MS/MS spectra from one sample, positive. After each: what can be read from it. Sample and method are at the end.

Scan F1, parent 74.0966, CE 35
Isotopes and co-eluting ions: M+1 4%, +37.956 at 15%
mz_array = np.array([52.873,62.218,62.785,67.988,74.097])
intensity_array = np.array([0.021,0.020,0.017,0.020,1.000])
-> Best ion formula, uncertain: C4H12N+. This scan alone may not settle the call. Observed at 4.5 min.

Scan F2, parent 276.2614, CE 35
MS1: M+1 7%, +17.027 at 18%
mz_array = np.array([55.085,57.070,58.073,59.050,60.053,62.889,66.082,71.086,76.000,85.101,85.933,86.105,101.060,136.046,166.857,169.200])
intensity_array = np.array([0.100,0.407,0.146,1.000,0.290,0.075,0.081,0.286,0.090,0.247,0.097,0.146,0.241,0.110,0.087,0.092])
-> C16H35O3+; most likely C16H34O3 as [M+H]+. No structure assigned. What was isolated is the M+1 isotope of that ion. Observed at 4.5 min.

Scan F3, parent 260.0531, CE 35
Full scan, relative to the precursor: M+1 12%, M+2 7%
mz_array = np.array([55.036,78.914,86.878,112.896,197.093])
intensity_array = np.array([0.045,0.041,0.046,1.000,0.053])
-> Best ion formula, uncertain: C6H15NO8P+. Much of the strong signal is not assigned to this ion. Observed at 4.6 min.

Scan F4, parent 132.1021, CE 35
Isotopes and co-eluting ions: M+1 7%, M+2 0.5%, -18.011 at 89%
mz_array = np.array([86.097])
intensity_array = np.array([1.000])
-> C6H14NO2+; most likely C6H13NO2 as [M+H]+. No structure assigned. Class: Carboxylic acids and derivatives. Observed at 4.6 min.
Peak formulas, by exact mass: m/z 86.097 C5H12N+ loss of CH2O2
Chance of each structure for C6H13NO2 [M+H]+: 31% Leucine, CC(C)CC(N)C(=O)O; 8% Isoleucine, CCC(C)C(N)C(=O)O; 5% Norleucine, CCCCC(N)C(=O)O; 56% not listed

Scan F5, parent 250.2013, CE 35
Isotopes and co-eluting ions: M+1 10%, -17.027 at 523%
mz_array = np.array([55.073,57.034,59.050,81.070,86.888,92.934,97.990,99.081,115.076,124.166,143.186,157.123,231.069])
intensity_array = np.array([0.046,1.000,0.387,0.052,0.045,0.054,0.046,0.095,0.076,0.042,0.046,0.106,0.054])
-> Best ion formula, uncertain: C12H28NO4+. Observed at 4.6 min.
Peak formulas, by exact mass: m/z 57.034 C3H5O+; m/z 59.050 C3H7O+; m/z 81.070 C6H9+; m/z 99.081 C6H11O+; m/z 115.076 C6H11O2+; m/z 157.123 C9H17O2+ loss of C3H11NO2
Chance of each structure for C12H24O4 [M+NH4]+: 31% C=CCOCC(C)OCC(C)OCC(C)O; 5% 2-[2-(2-prop-2-enoxypropoxy)propoxy]propan-1-ol, C=CCOC(C)COC(C)COC(C)CO; 64% not listed

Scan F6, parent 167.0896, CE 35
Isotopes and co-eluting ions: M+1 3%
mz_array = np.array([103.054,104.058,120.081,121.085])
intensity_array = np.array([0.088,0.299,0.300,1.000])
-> The ion is C9H12NO2+. What was isolated is the M+1 isotope of that ion. Observed at 4.6 min.

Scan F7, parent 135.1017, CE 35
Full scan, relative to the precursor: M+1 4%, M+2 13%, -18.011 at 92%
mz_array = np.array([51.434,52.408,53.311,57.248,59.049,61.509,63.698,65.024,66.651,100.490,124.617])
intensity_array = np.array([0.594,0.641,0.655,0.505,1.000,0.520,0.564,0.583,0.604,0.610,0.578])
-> The ion is C6H15O3+. This scan alone may not settle the call. Much of the strong signal is not assigned to this ion. Observed at 4.6 min.

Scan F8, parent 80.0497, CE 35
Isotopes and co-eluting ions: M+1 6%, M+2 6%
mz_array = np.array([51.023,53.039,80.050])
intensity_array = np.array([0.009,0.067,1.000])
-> The ion is C5H6N+. Observed at 4.6 min.
Peak formulas, by exact mass: m/z 51.023 C4H3+ loss of CH3N; m/z 53.039 C4H5+ loss of HCN; m/z 80.050 C5H6N+ precursor

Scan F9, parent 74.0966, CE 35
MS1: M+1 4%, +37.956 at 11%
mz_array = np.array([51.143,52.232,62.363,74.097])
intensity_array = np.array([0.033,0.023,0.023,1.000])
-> Best ion formula, uncertain: C4H12N+. This scan alone may not settle the call. Observed at 4.6 min.

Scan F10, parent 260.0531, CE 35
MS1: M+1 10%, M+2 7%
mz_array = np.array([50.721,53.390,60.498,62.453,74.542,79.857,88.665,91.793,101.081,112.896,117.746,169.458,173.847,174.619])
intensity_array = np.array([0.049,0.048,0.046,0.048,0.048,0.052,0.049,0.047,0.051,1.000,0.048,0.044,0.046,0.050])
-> Best ion formula, uncertain: C6H15NO8P+. Much of the strong signal is not assigned to this ion. Observed at 4.6 min.

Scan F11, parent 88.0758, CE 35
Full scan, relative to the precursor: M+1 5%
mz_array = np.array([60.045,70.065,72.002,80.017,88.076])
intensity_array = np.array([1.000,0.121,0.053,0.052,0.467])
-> C4H10NO+; most likely C4H9NO as [M+H]+. No structure assigned. Observed at 4.6 min.
Peak formulas, by exact mass: m/z 60.045 C2H6NO+ loss of C2H4; m/z 70.065 C4H8N+ loss of H2O; m/z 88.076 C4H10NO+ precursor
Chance of each structure for C4H9NO [M+H]+: 30% N-ethylacetamide, CCNC(C)=O; 13% Butyramide, CCCC(N)=O; 57% not listed

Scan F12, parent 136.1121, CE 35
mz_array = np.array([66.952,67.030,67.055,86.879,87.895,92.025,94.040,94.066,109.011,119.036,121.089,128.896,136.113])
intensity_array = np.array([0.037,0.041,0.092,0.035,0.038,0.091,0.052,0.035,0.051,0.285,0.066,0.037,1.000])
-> The ion is C9H14N+. The spectrum may be mixed. Observed at 4.6 min.

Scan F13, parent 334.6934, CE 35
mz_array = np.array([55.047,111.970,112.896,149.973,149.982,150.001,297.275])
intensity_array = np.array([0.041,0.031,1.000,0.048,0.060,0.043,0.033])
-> Likely inorganic or metal-containing ion. Observed at 4.6 min.

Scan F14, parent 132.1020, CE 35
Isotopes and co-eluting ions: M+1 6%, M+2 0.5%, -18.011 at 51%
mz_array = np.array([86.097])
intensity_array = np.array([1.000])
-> C6H14NO2+; most likely C6H13NO2 as [M+H]+. No structure assigned. Class: Carboxylic acids and derivatives. This scan alone may not settle the call. Observed at 4.6 min.
Peak formulas, by exact mass: m/z 86.097 C5H12N+ loss of CH2O2
Chance of each structure for C6H13NO2 [M+H]+: 28% Leucine, CC(C)CC(N)C(=O)O; 7% Isoleucine, CCC(C)C(N)C(=O)O; 4% Norleucine, CCCCC(N)C(=O)O; 61% not listed

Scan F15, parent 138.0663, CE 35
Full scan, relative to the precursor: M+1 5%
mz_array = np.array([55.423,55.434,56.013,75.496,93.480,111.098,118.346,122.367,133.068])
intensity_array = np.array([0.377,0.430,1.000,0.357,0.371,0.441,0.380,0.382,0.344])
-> The ion is C6H8N3O+. Much of the strong signal is not assigned to this ion. Observed at 4.7 min.

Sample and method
Sample origin: Vibrio cholerae
MS platform: Thermo Fusion Orbitrap
This injection: method: hilic pos; material: bacterial cells; strain: N16961 background; genotype: wild type; sample source: Bacterial origin
Project: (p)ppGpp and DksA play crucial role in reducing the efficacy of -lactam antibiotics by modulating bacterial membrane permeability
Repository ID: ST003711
